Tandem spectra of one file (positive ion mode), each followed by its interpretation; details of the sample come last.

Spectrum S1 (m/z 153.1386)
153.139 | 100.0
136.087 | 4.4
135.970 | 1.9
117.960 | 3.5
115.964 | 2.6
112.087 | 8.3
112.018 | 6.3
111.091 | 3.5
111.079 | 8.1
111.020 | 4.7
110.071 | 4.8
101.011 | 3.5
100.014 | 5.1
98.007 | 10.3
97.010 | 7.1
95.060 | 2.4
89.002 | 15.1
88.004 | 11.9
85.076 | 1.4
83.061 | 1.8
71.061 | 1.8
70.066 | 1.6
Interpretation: Composition C9H17N2+; not identified further. This scan alone may not settle the call. RT = 7.6 min

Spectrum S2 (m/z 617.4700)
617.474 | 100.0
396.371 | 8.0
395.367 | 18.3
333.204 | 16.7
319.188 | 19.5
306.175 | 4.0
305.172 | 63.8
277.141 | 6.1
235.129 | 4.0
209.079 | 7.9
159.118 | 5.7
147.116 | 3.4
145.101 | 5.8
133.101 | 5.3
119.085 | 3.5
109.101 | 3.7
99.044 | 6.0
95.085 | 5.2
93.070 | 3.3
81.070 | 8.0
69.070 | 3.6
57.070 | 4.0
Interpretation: By mass alone: 159.118 C12H15+, 147.116 C11H15+, 145.101 C11H13+, 119.085 C9H11+, 109.101 C8H13+, 95.085 C7H11+, 93.070 C7H9+, 81.070 C6H9+, 69.070 C5H9+, 57.070 C4H9+. RT = 7.5 min

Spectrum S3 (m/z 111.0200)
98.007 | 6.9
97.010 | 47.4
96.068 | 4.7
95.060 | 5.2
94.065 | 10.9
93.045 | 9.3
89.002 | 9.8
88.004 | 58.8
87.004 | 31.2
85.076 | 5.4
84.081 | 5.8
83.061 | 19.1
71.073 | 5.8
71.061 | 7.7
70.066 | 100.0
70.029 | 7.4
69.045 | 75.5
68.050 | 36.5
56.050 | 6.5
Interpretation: Unknown. RT = 7.5 min

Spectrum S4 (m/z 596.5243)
239.164 | 46.1 C14H23O3+
221.154 | 76.4 C14H21O2+
203.144 | 28.2 C14H19O+
181.123 | 100.0 C11H17O2+
179.143 | 34.3 C12H19O+
163.112 | 83.5 C11H15O+
159.117 | 42.5 C12H15+
151.112 | 26.0 C10H15O+
145.101 | 58.4 C11H13+
139.075 | 88.4 C8H11O2+
135.117 | 56.9 C10H15+
121.101 | 29.2
119.086 | 54.2 C9H11+
105.070 | 27.3 C8H9+
99.044 | 48.0 C5H7O2+
97.065 | 37.6 C6H9O+
95.086 | 33.1 C7H11+
95.049 | 59.5 C6H7O+
93.070 | 26.9 C7H9+
81.070 | 93.5 C6H9+
69.070 | 24.9 C5H9+
57.070 | 37.4 C4H9+
Interpretation: Ion formula probably C36H70NO5+. This ion alone may not settle the call. RT = 7.6 min

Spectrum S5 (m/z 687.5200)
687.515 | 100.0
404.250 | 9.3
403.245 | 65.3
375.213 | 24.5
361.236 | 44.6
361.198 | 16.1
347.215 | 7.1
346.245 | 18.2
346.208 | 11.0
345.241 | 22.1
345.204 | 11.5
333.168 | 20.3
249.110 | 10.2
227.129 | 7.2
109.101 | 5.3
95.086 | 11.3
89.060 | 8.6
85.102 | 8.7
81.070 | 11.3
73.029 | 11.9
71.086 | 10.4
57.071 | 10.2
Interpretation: By mass alone: 109.101 C8H13+, 95.086 C7H11+, 89.060 C4H9O2+, 85.102 C6H13+, 81.070 C6H9+, 73.029 C3H5O2+, 71.086 C5H11+, 57.071 C4H9+. RT = 7.5 min

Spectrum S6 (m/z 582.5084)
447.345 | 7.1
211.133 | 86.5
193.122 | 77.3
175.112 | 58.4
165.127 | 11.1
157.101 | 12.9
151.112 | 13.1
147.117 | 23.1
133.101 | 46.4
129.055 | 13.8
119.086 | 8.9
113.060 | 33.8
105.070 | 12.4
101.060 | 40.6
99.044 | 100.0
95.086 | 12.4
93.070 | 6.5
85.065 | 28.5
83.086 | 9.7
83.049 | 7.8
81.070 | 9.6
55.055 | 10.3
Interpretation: Tentative formulas, best first: C35H68NO5+ (100% of fragment height). The first would be C35H64O5 as [M+NH4]+. Assuming C35H68NO5+: fragment formulas: 211.133 C12H19O3+, 193.122 C12H17O2+, 175.112 C12H15O+, 165.127 C11H17O+, 157.101 C12H13+, 151.112 C10H15O+, 147.117 C11H15+, 129.055 C6H9O3+, 119.086 C9H11+, 113.060 C6H9O2+, 105.070 C8H9+, 101.060 C5H9O2+, 99.044 C5H7O2+, 95.086 C7H11+, 93.070 C7H9+, 85.065 C5H9O+, 83.086 C6H11+, 83.049 C5H7O+, 81.070 C6H9+, 55.055 C4H7+. RT = 7.5 min

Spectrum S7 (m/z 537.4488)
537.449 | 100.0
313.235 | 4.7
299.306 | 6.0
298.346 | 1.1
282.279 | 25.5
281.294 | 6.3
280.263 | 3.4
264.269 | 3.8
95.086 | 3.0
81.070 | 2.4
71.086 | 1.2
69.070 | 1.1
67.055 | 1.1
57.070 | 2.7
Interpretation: By mass alone: 95.086 C7H11+, 81.070 C6H9+, 57.070 C4H9+. RT = 7.6 min

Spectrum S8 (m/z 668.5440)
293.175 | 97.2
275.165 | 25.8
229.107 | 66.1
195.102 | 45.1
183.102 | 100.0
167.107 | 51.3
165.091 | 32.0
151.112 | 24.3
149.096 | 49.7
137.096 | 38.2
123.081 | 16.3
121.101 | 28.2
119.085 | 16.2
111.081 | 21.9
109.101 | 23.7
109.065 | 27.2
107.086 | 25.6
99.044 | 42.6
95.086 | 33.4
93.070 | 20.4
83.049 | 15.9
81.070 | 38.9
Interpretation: Tentative formulas, best first: C39H74NO7+ (100% of fragment height). Assuming C39H74NO7+: fragment formulas: 293.175 C17H25O4+, 275.165 C17H23O3+, 229.107 C11H17O5+, 195.102 C11H15O3+, 183.102 C10H15O3+, 167.107 C10H15O2+, 165.091 C10H13O2+, 151.112 C10H15O+, 149.096 C10H13O+, 137.096 C9H13O+, 119.085 C9H11+, 111.081 C7H11O+, 109.101 C8H13+, 109.065 C7H9O+, 107.086 C8H11+, 99.044 C5H7O2+, 95.086 C7H11+, 93.070 C7H9+, 83.049 C5H7O+, 81.070 C6H9+. RT = 7.6 min

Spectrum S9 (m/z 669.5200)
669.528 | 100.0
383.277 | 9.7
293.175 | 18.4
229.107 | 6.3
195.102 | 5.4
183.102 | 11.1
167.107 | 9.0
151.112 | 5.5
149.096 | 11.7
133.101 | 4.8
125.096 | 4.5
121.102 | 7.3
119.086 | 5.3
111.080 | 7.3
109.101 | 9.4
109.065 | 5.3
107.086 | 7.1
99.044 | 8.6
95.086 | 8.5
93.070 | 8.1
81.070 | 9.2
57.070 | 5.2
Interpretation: By mass alone: 151.112 C10H15O+, 149.096 C10H13O+, 119.086 C9H11+, 109.101 C8H13+, 107.086 C8H11+, 99.044 C5H7O2+, 95.086 C7H11+, 93.070 C7H9+, 81.070 C6H9+, 57.070 C4H9+. Tentative formulas, best first: C41H69N2O5+ (94% of fragment height). RT = 7.6 min

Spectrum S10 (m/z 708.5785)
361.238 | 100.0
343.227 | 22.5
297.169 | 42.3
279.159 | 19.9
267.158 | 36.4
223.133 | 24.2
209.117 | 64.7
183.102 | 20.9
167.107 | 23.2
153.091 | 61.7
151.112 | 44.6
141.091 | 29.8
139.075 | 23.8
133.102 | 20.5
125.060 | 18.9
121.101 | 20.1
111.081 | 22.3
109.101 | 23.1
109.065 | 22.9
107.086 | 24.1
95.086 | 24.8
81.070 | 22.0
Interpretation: Tentative formulas, best first: C42H78NO7+ (100% of fragment height). The first would be C42H77NO7 as [M+H]+. Assuming C42H78NO7+: fragment formulas: 361.238 C22H33O4+, 343.227 C22H31O3+, 297.169 C16H25O5+, 279.159 C16H23O4+, 267.158 C15H23O4+, 223.133 C13H19O3+, 209.117 C12H17O3+, 183.102 C10H15O3+, 167.107 C10H15O2+, 153.091 C9H13O2+, 151.112 C10H15O+, 141.091 C8H13O2+, 139.075 C8H11O2+, 125.060 C7H9O2+, 111.081 C7H11O+, 109.101 C8H13+, 109.065 C7H9O+, 107.086 C8H11+, 95.086 C7H11+, 81.070 C6H9+. RT = 7.6 min

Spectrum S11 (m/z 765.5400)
765.546 | 100.0 C42H79NaO8P+ precursor
497.310 | 34.3
260.993 | 50.9
223.133 | 24.2 C13H19O3+
193.122 | 23.5 C12H17O2+
183.102 | 19.7 C10H15O3+
167.107 | 21.2 C10H15O2+
151.111 | 35.0 C10H15O+
135.117 | 24.9 C10H15+
133.101 | 28.2
119.086 | 31.1 C9H11+
109.101 | 32.1 C8H13+
107.086 | 30.6 C8H11+
99.044 | 28.3 C5H7O2+
95.086 | 50.2 C7H11+
93.070 | 21.5 C7H9+
85.029 | 21.8 C4H5O2+
83.086 | 24.2 C6H11+
81.070 | 53.9 C6H9+
71.086 | 25.2 C5H11+
67.055 | 21.0 C5H7+
57.070 | 24.3 C4H9+
Interpretation: Ion formula probably C42H79NaO8P+. This ion alone may not settle the call. RT = 7.6 min

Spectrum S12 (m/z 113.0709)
113.071 | 23.4 C5H9N2O+ precursor
98.008 | 4.5
96.081 | 12.4
95.061 | 7.6 C5H7N2+
89.002 | 4.7
83.061 | 100.0 C4H7N2+
72.081 | 6.8
71.061 | 11.2 C3H7N2+
70.066 | 18.1 C4H8N+
69.045 | 5.9 C3H5N2+
58.066 | 11.2 C3H8N+
54.034 | 13.8 C3H4N+
Interpretation: Likely formula C5H8N2O ([M+H]+, ion C5H9N2O+). RT = 7.6 min

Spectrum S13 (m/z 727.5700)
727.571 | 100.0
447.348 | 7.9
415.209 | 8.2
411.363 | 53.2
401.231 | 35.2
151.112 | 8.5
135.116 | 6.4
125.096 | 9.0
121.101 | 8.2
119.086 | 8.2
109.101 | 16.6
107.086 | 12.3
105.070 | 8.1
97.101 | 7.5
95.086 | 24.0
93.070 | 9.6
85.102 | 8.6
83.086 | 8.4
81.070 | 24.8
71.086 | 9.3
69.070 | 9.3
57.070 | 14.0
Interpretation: By mass alone: 151.112 C10H15O+, 119.086 C9H11+, 109.101 C8H13+, 107.086 C8H11+, 105.070 C8H9+, 97.101 C7H13+, 95.086 C7H11+, 93.070 C7H9+, 85.102 C6H13+, 83.086 C6H11+, 81.070 C6H9+, 71.086 C5H11+, 69.070 C5H9+, 57.070 C4H9+. RT = 7.5 min

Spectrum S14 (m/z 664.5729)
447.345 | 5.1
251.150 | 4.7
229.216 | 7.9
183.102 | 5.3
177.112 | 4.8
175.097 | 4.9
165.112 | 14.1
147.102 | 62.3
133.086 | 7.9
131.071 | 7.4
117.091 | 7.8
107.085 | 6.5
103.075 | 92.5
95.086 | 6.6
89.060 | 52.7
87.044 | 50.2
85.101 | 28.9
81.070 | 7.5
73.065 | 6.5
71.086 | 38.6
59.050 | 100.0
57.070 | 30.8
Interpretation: By mass alone: 131.071 C6H11O3+, 107.085 C8H11+, 95.086 C7H11+, 89.060 C4H9O2+, 87.044 C4H7O2+, 85.101 C6H13+, 81.070 C6H9+, 73.065 C4H9O+, 71.086 C5H11+, 59.050 C3H7O+, 57.070 C4H9+. Possible markers: 89.060 (polyethylene glycol unit). Tentative formulas, best first: C37H78NO8+ (98% of fragment height). RT = 7.6 min

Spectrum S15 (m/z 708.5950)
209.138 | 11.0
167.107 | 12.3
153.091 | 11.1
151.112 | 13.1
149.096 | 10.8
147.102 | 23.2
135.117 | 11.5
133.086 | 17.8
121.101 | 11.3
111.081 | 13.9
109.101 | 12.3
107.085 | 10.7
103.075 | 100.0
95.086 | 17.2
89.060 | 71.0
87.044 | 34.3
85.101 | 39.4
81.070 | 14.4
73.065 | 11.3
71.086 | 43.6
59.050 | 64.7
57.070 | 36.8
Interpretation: By mass alone: 149.096 C10H13O+, 135.117 C10H15+, 109.101 C8H13+, 107.085 C8H11+, 95.086 C7H11+, 89.060 C4H9O2+, 87.044 C4H7O2+, 85.101 C6H13+, 81.070 C6H9+, 73.065 C4H9O+, 71.086 C5H11+, 59.050 C3H7O+, 57.070 C4H9+. Possible markers: 89.060 (polyethylene glycol unit). RT = 7.5 min

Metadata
Organism or sample type: Homo sapiens
Instrument: Q Exactive
Material: vagina
Method: C18 positive ESI, Q Exactive
Clinical group: healthy
Extract: ethanol-water (9:1)
Dataset: Amerindians UrbanizationGradient
